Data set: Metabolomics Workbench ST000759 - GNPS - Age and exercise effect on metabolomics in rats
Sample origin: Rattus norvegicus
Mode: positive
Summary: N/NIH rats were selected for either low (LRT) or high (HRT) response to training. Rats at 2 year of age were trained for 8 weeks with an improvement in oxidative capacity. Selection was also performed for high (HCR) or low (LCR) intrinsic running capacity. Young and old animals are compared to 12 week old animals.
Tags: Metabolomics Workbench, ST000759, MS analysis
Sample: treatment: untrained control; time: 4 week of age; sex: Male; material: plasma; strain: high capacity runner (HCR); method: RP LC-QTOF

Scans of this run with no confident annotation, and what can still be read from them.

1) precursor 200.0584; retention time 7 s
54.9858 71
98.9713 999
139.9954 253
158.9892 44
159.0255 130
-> Likely calcium adduct ion: CaC7H14NO3+. Confidence 0.58.

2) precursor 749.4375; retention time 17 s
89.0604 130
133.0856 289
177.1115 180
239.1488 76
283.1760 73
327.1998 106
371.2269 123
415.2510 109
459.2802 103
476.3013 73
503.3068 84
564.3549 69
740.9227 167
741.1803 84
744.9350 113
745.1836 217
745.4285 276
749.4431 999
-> Fragments with one fitting formula: 89.0604 C4H9O2+. Often a marker: 89.0604 (polyethylene glycol unit); isomers are possible. No formula scored well. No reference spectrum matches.

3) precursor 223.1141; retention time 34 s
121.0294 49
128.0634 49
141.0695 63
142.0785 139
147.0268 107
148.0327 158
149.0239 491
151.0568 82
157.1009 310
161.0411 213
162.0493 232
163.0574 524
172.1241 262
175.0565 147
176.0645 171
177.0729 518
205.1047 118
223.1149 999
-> Mass differences fit H2O to 205.1047, C2H6O to 177.0729. Ion formula probably C13H19OS+. The call may need more than this one scan. Confidence 0.84.
